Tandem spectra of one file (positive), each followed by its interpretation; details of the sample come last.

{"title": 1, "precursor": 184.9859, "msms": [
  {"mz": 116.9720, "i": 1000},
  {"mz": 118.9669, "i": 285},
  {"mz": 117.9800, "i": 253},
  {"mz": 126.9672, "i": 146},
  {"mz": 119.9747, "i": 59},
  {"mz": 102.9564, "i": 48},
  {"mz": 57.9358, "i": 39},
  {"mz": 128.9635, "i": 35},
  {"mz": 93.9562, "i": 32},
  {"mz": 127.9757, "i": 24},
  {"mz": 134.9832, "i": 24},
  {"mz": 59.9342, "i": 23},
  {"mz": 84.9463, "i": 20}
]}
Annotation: Likely inorganic or metal-containing ion. RT = 11.4 min

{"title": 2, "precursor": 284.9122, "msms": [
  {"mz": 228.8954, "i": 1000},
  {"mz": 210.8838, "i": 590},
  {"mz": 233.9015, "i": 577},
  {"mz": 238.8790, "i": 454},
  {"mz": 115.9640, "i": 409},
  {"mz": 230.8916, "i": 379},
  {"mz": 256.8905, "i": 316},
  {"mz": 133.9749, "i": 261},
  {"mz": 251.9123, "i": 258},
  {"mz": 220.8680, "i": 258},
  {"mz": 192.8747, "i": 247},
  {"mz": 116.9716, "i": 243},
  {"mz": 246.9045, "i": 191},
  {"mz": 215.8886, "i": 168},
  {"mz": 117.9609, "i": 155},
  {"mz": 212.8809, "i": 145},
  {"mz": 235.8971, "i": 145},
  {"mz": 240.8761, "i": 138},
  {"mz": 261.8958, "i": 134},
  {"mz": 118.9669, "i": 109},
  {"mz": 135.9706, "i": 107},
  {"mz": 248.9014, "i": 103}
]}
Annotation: Likely inorganic or metal-containing ion. RT = 11.4 min

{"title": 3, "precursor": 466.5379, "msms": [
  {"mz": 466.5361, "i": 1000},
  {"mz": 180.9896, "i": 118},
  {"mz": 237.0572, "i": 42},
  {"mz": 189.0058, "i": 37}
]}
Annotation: Best ion formula, uncertain: C32H68N+. A better scan would help confirm this. RT = 11.7 min

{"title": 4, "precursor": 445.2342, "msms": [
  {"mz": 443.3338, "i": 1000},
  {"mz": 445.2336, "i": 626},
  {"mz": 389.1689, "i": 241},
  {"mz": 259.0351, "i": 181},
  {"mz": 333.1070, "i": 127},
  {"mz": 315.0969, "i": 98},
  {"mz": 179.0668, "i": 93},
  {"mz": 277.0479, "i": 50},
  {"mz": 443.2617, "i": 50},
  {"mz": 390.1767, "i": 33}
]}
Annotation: Losses from the precursor: C4H8 to 389.1689. Fragment formulas: 389.1689 C16H31NaO7P+, 333.1070 C12H23NaO7P+, 259.0351 C8H13NaO6P+. Best ion formula, uncertain: C20H39NaO7P+. RT = 11.9 min

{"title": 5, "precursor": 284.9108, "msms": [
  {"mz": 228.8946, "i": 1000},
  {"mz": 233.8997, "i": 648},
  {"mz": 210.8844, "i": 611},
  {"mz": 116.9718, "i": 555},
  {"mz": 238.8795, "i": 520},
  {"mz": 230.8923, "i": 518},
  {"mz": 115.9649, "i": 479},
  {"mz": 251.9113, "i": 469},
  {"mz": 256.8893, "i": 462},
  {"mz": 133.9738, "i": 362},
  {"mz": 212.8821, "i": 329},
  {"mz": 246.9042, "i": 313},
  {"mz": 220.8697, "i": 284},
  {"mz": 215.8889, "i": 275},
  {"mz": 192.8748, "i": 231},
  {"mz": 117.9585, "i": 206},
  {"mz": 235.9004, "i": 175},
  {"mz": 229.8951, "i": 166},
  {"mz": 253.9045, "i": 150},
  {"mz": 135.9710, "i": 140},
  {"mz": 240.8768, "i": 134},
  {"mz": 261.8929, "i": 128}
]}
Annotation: Likely inorganic or metal-containing ion. RT = 12.0 min

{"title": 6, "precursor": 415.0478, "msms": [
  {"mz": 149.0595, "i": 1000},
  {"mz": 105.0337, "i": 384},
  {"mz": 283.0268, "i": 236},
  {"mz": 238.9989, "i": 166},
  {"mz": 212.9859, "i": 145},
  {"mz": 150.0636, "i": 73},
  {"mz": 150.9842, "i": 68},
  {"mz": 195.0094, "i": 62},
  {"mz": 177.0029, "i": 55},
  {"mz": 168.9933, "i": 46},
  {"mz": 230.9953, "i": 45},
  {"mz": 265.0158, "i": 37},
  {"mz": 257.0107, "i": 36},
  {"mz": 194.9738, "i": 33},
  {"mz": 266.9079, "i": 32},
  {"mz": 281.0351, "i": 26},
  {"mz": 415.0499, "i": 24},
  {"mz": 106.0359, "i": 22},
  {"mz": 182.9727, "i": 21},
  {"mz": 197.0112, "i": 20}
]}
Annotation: Tentative formulas, best first: C18H16NaO8S+, score 0.13; C15H15N2O10S+, score 0.11. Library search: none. RT = 12.4 min

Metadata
Species: Homo sapiens
MS platform: maXis
Preparation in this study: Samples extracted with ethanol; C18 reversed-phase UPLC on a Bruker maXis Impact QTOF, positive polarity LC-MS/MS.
Material: oral cavity swab
Method: C18 RP-UPLC maXis Impact positive mode
Clinical group: healthy late preterm infant
MassIVE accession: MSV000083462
